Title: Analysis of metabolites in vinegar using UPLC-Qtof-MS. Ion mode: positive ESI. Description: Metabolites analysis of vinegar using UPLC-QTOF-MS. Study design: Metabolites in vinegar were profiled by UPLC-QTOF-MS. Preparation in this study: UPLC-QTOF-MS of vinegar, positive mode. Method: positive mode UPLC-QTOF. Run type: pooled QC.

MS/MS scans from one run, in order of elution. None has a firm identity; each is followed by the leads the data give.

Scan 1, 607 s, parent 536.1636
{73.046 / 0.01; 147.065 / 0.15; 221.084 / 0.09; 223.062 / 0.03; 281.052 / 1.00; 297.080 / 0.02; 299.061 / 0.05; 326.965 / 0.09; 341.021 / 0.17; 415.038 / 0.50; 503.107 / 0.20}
Reads as siloxane background ion. Estimated probability 0.95.

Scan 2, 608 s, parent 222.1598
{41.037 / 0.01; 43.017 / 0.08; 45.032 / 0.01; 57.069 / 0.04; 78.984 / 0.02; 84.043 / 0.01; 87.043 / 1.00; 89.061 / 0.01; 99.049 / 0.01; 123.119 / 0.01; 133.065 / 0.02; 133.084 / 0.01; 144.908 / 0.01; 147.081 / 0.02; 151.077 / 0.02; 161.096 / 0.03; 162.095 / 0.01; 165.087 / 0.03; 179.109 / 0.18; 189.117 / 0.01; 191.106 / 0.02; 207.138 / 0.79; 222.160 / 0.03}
Fragments with one fitting formula: 43.017 C2H3O+. No formula scored well. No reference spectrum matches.

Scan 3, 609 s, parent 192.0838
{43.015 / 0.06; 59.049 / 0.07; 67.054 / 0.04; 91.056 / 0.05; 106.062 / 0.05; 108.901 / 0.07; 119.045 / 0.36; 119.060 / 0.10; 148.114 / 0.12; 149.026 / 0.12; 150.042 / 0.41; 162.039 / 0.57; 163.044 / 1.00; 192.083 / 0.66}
Tentative composition C11H14NS+. The call may need more than this one scan.

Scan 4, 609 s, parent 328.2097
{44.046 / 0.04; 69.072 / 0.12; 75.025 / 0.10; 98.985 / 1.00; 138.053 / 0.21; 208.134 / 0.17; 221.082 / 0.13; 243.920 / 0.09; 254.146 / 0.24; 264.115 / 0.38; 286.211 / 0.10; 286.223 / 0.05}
Tentative composition C17H30NO5+. This ion alone may not settle the call. Much of the strong signal is not assigned to this ion.

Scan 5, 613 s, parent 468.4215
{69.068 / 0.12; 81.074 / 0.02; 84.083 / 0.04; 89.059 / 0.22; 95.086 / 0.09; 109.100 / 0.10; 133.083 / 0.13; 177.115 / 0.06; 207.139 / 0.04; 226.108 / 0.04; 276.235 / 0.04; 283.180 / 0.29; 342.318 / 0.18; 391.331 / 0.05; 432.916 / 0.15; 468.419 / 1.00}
Fragments with one fitting formula: 95.086 C7H11+, 89.059 C4H9O2+, 69.068 C5H9+. Often a marker: 89.059 (polyethylene glycol unit); isomers are possible. No formula scored well. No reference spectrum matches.

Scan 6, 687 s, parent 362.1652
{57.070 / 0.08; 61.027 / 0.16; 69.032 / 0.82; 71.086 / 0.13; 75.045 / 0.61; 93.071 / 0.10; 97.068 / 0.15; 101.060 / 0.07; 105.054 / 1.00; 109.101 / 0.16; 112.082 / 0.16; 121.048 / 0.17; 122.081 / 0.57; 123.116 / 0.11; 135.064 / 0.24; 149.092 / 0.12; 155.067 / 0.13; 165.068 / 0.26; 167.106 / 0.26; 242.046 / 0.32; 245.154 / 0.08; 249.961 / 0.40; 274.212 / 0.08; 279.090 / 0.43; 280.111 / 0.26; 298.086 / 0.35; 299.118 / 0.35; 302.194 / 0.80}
Fragments with one fitting formula: 93.071 C7H9+, 75.045 C3H7O2+, 71.086 C5H11+, 61.027 C2H5O2+, 57.070 C4H9+. No formula scored well. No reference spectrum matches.
